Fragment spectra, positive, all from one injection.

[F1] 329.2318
+++ (>40%): 283.190 [C16H27O4+ (loss of C2H6O)] | ++ (10-40%): 95.086 [C7H11+] 111.044 [C6H7O2+] 209.190 [C14H25O+] 237.185 [C15H25O2+ (loss of C3H8O3)] 265.180 [C16H25O3+ (loss of C2H8O2)] | + (<10%): 67.055 [C5H7+] 69.071 [C5H9+] 81.070 [C6H9+] 83.050 [C5H7O+] 83.086 [C6H11+] 85.029 [C4H5O2+] 93.070 [C7H9+] 97.102 [C7H13+] 107.086 [C8H11+] 109.101 [C8H13+] 119.086 121.101 [C9H13+] 123.117 125.060 133.101 [C10H13+] 135.080 135.117 [C10H15+] 139.075 149.096 149.133 153.091 [C9H13O2+] 177.164 187.148 191.179 [C14H23+] 201.164 [C15H21+] 211.148 [C16H19+] 219.174 [C15H23O+] 229.159 247.169 [C16H23O2+ (loss of C2H10O3)] 297.206
Annotation: C18H33O5+; most likely C18H32O5 as [M+H]+. No structure assigned. Estimated probability 0.87. RT = 591 s

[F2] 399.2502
+++ (>40%): 57.071 [C4H9+] 101.096 [C6H13O+] 199.073 [C6H16O5P+] 299.162 [C12H28O6P+] | ++ (10-40%): 55.055 [C4H7+] 81.070 [C6H9+] 83.086 [C6H11+] 85.102 [C6H13+] 93.070 [C7H9+] 95.086 [C7H11+] 98.985 [H4O4P+] 107.086 [C8H11+] 109.101 [C8H13+] 113.096 [C7H13O+] 121.101 [C9H13+] 133.101 [C10H13+] 135.117 [C10H15+] 143.010 [C2H8O5P+] 147.117 [C11H15+] 165.127 [C11H17O+] 277.216 313.192 399.251 [C18H40O7P+ precursor] | + (<10%): 67.055 [C5H7+] 69.071 [C5H9+] 71.086 [C5H11+] 105.070 [C8H9+] 125.000 [C2H6O4P+] 131.086 [C10H11+] 149.096 [C10H13O+] 149.132 [C11H17+] 161.132 [C12H17+] 163.112 [C11H15O+] 241.194 291.231 349.237
Annotation: [M+H]+ of C18H39O7P; best candidate, uncertain: Tri(butoxyethyl)phosphate, CCCCOCCOP(=O)(OCCOCCCC)OCCOCCCC. Estimated probability 0.61. RT = 591 s.
Structure candidates for C18H39O7P [M+H]+, most likely first: 61% Tri(butoxyethyl)phosphate, CCCCOCCOP(=O)(OCCOCCCC)OCCOCCCC; 39% something else

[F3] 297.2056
+++ (>40%): 111.044 [C6H7O2+] 209.190 [C14H25O+ (loss of C3H4O3)] 265.180 [C16H25O3+ (loss of CH4O)] 283.190 [C16H27O4+ (loss of CH2)] | ++ (10-40%): 57.071 [C4H9+] 67.055 [C5H7+] 69.071 [C5H9+] 81.070 [C6H9+] 83.050 [C5H7O+] 83.086 [C6H11+] 85.029 [C4H5O2+] 93.070 [C7H9+] 95.086 [C7H11+] 107.086 [C8H11+] 109.101 [C8H13+] 121.101 [C9H13+] 135.117 [C10H15+] 191.179 [C14H23+] 201.164 [C15H21+ (loss of C2H8O4)] 219.174 [C15H23O+ (loss of C2H6O3)] 237.185 [C15H25O2+ (loss of C2H4O2)] 247.169 [C16H23O2+ (loss of CH6O2)] | + (<10%): 55.055 [C4H7+] 97.065 [C6H9O+] 97.102 [C7H13+] 119.086 [C9H11+] 123.117 [C9H15+] 133.101 [C10H13+] 135.080 [C9H11O+] 149.132 [C11H17+] 153.091 [C9H13O2+] 177.164 [C13H21+] 187.148 [C14H19+] 211.148 [C16H19+ (loss of CH10O4)] 229.158 [C16H21O+ (loss of CH8O3)] 279.232
Annotation: C17H29O4+; most likely C17H28O4 as [M+H]+. No structure assigned. Estimated probability 0.85. RT = 591 s

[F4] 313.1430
+++ (>40%): 91.055 [C7H7+] 149.023 [C8H5O3+] | ++ (10-40%): 57.071 [C4H9+] 263.200 | + (<10%): 55.055 57.034 67.055 68.893 69.071 [C5H9+] 71.086 [C5H11+] 81.070 [C6H9+] 83.086 [C6H11+] 85.102 [C6H13+] 93.070 95.086 [C7H11+] 97.102 [C7H13+] 107.086 109.102 [C8H13+] 121.101 123.117 129.055 133.101 135.117 147.117 149.132 161.132 165.127 203.179 217.195 235.205 249.148 249.185 281.211 295.226 299.221 313.143 [C19H21O4+ precursor]
Annotation: [M+H]+ of C19H20O4; a weak lead is Benzyl butyl phthalate, CCCCOC(=O)c1ccccc1C(=O)OCc1ccccc1 or something close to it. Estimated probability 0.65. RT = 592 s.
Structure candidates for C19H20O4 [M+H]+, most likely first: 12% Benzyl butyl phthalate, CCCCOC(=O)c1ccccc1C(=O)OCc1ccccc1; 88% something else

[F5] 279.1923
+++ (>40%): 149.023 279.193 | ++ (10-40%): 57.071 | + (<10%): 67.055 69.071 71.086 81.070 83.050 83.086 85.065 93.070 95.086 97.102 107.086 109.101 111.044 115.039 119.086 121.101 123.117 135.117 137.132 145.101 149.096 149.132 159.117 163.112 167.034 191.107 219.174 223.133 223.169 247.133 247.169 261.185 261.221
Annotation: Low-mass fragments fit 123.117 C9H15+, 109.101 C8H13+, 95.086 C7H11+, 81.070 C6H9+. Formula: undetermined. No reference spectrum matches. RT = 594 s

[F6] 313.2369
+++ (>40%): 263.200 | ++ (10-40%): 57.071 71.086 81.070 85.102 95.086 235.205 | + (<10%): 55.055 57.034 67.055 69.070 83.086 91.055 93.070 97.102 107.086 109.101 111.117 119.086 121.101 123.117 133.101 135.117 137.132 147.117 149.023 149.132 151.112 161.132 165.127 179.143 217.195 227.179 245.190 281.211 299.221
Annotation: C18H33O4+; most likely C18H32O4 as [M+H]+. No structure assigned. RT = 595 s

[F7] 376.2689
+++ (>40%): 111.081 [C7H11O+] 125.096 [C8H13O+] 143.070 [C7H11O3+] 189.112 [C9H17O4+] 203.128 [C10H19O4+] | ++ (10-40%): 55.055 [C4H7+] 69.071 [C5H9+] 83.086 [C6H11+] 97.065 [C6H9O+] 97.102 [C7H13+] 107.086 [C8H11+] 121.101 [C9H13+] 125.060 [C7H9O2+] 129.091 [C7H13O2+] 135.117 [C10H15+] 139.075 [C8H11O2+] 139.112 [C9H15O+] 143.107 [C8H15O2+] 153.091 [C9H13O2+] 153.127 [C10H17O+] 157.086 [C8H13O3+] 157.122 [C9H17O2+] 161.081 [C7H13O4+] 175.096 [C8H15O4+] 217.143 [C11H21O4+] 231.159 [C12H23O4+] 235.169 295.190 [C17H27O4+ (loss of C2H11NO2)] 345.227 | + (<10%): 81.070 [C6H9+] 95.086 [C7H11+] 135.080 [C9H11O+] 185.153 [C11H21O2+] 263.164 277.216 [C18H29O2+ (loss of CH9NO4)] 309.243
Annotation: C19H38NO6+; most likely C19H34O6 as [M+NH4]+. No structure assigned. Estimated probability 0.88. RT = 596 s

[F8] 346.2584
+++ (>40%): 265.179 283.190 | ++ (10-40%): 55.055 [C4H7+] 57.071 [C4H9+] 67.055 [C5H7+] 69.070 [C5H9+] 71.086 [C5H11+] 81.070 [C6H9+] 83.086 [C6H11+] 93.070 [C7H9+] 95.086 [C7H11+] 99.081 [C6H11O+] 107.086 [C8H11+] 109.101 [C8H13+] 111.044 [C6H7O2+] 111.081 [C7H11O+] 115.039 [C5H7O3+] 119.085 [C9H11+] 121.101 [C9H13+] 133.101 [C10H13+] 135.117 [C10H15+] 209.190 [C14H25O+] 237.185 [C15H25O2+] 247.169 [C16H23O2+ (loss of C2H13NO3)] 278.220 286.188 297.206 | + (<10%): 97.102 [C7H13+] 123.117 [C9H15+] 137.096 [C9H13O+] 139.075 [C8H11O2+] 147.117 [C11H15+] 149.132 [C11H17+] 164.151 279.195 314.182
Annotation: C18H36NO5+; most likely C18H32O5 as [M+NH4]+. No structure assigned. Estimated probability 0.92. RT = 596 s

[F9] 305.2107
+++ (>40%): 273.185 305.210 [C19H29O3+ precursor] | ++ (10-40%): 57.071 [C4H9+] 81.070 [C6H9+] 95.086 [C7H11+] 107.086 [C8H11+] 109.101 [C8H13+] 119.086 [C9H11+] 121.101 [C9H13+] 133.101 [C10H13+] 145.101 [C11H13+] 147.117 [C11H15+] 161.096 [C11H13O+] 175.112 [C12H15O+] 245.190 [C17H25O+ (loss of C2H4O2)] 255.174 [C18H23O+ (loss of CH6O2)] 287.200 | + (<10%): 69.071 [C5H9+] 71.086 [C5H11+] 93.070 [C7H9+] 105.070 [C8H9+] 123.080 [C8H11O+] 123.117 [C9H15+] 131.086 [C10H11+] 135.080 [C9H11O+] 135.117 [C10H15+] 147.080 [C10H11O+] 149.096 [C10H13O+] 149.132 [C11H17+] 157.101 [C12H13+] 159.117 [C12H15+] 161.132 [C12H17+] 163.148 [C12H19+] 171.117 [C13H15+] 219.990 227.179 [C17H23+ (loss of C2H6O3)]
Annotation: Composition C19H29O3+; not identified further. Estimated probability 1.00. RT = 599 s.
Structure candidates for C19H28O3 [M+H]+, most likely first: 21% CCC=CC=C1C(=O)C=CC1CCCCCCCC(=O)OC; 79% something else

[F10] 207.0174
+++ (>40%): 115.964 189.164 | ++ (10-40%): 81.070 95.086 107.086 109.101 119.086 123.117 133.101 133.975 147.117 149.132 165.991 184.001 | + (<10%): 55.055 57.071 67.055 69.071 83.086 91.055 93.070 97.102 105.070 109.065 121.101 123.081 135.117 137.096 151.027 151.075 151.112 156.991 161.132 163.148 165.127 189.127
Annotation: Reads as inorganic or metal-containing ion. A better scan would help confirm this. Estimated probability 0.78. RT = 599 s

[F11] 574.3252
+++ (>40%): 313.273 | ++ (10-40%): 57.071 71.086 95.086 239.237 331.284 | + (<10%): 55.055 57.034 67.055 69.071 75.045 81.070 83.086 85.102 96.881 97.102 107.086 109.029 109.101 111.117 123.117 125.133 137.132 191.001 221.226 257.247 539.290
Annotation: Composition C25H52NO11S+; not identified further. RT = 601 s

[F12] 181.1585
+++ (>40%): 163.148 [C12H19+ (loss of H2O)] 181.158 [C12H21O+ precursor] | ++ (10-40%): 55.055 [C4H7+] 69.071 [C5H9+] 81.070 [C6H9+] 83.086 [C6H11+ (loss of C6H10O)] 93.070 [C7H9+ (loss of C5H12O)] 95.086 [C7H11+ (loss of C5H10O)] 97.065 [C6H9O+ (loss of C6H12)] 97.102 [C7H13+ (loss of C5H8O)] 107.086 [C8H11+ (loss of C4H10O)] 111.081 [C7H11O+ (loss of C5H10)] 121.101 [C9H13+ (loss of C3H8O)] | + (<10%): 57.034 [C3H5O+] 57.071 [C4H9+] 67.055 [C5H7+] 71.050 [C4H7O+] 71.086 79.055 [C6H7+] 83.050 [C5H7O+ (loss of C7H14)] 85.065 [C5H9O+ (loss of C7H12)] 99.081 107.049 109.101 [C8H13+ (loss of C4H8O)] 111.117 116.972 121.065 123.081 123.117 [C9H15+ (loss of C3H6O)] 125.096 [C8H13O+ (loss of C4H8)] 135.080 135.117 [C10H15+ (loss of C2H6O)] 137.132 139.112 [C9H15O+ (loss of C3H6)] 139.988 163.112
Annotation: Likely 5-Dodecanolide, CCCCCCCC1CCCC(=O)O1 or a close isomer (C12H22O2, [M+H-H2O]+). Estimated probability 0.74. RT = 604 s

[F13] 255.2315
+++ (>40%): 57.071 [C4H9+] 69.071 [C5H9+] 81.070 [C6H9+] 83.086 [C6H11+] 95.086 [C7H11+] 97.102 [C7H13+] 107.086 [C8H11+] 109.101 [C8H13+] 121.101 [C9H13+] 135.080 135.117 [C10H15+] 149.132 205.195 [C15H25+ (loss of CH6O2)] 223.205 [C15H27O+ (loss of CH4O)] | ++ (10-40%): 55.055 [C4H7+] 67.055 [C5H7+] 71.086 [C5H11+] 79.055 [C6H7+] 85.065 [C5H9O+] 85.102 [C6H13+] 93.070 [C7H9+] 97.065 [C6H9O+] 99.081 [C6H11O+] 111.081 [C7H11O+] 111.117 [C8H15+] 123.117 [C9H15+] 125.096 [C8H13O+] 125.133 [C9H17+] 139.112 [C9H15O+] 163.148 167.143 [C11H19O+ (loss of C5H12O)] 177.163 [C13H21+ (loss of C3H10O2)] 211.148 223.169 237.164 255.232 [C16H31O2+ precursor]
Annotation: C16H31O2+; most likely C16H30O2 as [M+H]+. No structure assigned. Estimated probability 0.70. RT = 605 s.
Structure candidates for C16H32O3 [M+H-H2O]+, most likely first: 6% methyl 10-hydroxypentadecanoate, CCCCCC(O)CCCCCCCCC(=O)OC; 5% methyl 8-hydroxypentadecanoate, CCCCCCCC(O)CCCCCCC(=O)OC; 5% methyl 7-hydroxypentadecanoate, CCCCCCCCC(O)CCCCCC(=O)OC; 5% methyl 9-hydroxypentadecanoate, CCCCCCC(O)CCCCCCCC(=O)OC; 79% something else

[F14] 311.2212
+++ (>40%): 95.086 [C7H11+] 111.044 [C6H7O2+] 223.205 [C15H27O+ (loss of C3H4O3)] 251.200 [C16H27O2+ (loss of C2H4O2)] 279.195 [C17H27O3+ (loss of CH4O)] 297.206 | ++ (10-40%): 57.071 [C4H9+] 67.055 [C5H7+] 69.071 [C5H9+] 81.070 [C6H9+] 83.050 [C5H7O+] 83.086 [C6H11+] 93.070 [C7H9+] 97.102 [C7H13+] 107.086 [C8H11+] 109.101 [C8H13+] 121.101 [C9H13+] 123.117 [C9H15+] 133.101 [C10H13+] 135.117 [C10H15+] 149.132 [C11H17+] 205.195 [C15H25+] 215.179 [C16H23+ (loss of C2H8O4)] 233.190 [C16H25O+ (loss of C2H6O3)] 261.184 | + (<10%): 55.055 [C4H7+] 79.055 [C6H7+] 85.029 [C4H5O2+] 97.065 [C6H9O+] 119.086 [C9H11+] 125.060 [C7H9O2+] 135.080 [C9H11O+] 147.117 [C11H15+] 153.091 [C9H13O2+] 159.117 [C12H15+] 243.174 [C17H23O+ (loss of CH8O3)]
Annotation: Composition C18H31O4+; not identified further. Estimated probability 1.00. RT = 609 s

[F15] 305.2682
+++ (>40%): 89.060 | ++ (10-40%): 57.071 [C4H9+] 71.086 [C5H11+] 85.102 [C6H13+] 133.086 151.096 [C6H15O4+] | + (<10%): 67.961 69.071 [C5H9+] 81.070 [C6H9+] 83.086 [C6H11+] 93.070 95.086 [C7H11+] 97.102 [C7H13+] 105.070 107.071 [C4H11O3+] 107.086 [C8H11+] 109.101 [C8H13+] 119.086 [C9H11+] 121.101 [C9H13+] 123.117 [C9H15+] 133.101 135.117 [C10H15+] 137.133 147.117 149.132 161.132 163.148 173.132 189.164 203.179 231.174 245.190 259.242 273.185 287.200 287.236
Annotation: [M+H]+ of C17H36O4; a weak lead is 2-[2-(2-undecoxyethoxy)ethoxy]ethanol, CCCCCCCCCCCOCCOCCOCCO or something close to it. Likely class: Organooxygen compounds. Estimated probability 0.61. RT = 611 s.
Structure candidates for C17H36O4 [M+H]+, most likely first: 61% 2-[2-(2-undecoxyethoxy)ethoxy]ethanol, CCCCCCCCCCCOCCOCCOCCO; 39% something else

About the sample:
Source given for the study: environmental samples
Acquired on: QExactive+
Run details: treatment: DOM plus low algal extract (5 ug); material: seawater DOM extract (SPE PPL) mixed with algal extract
Study: DOM LCMS Interlab Ring Trial - Lab 9
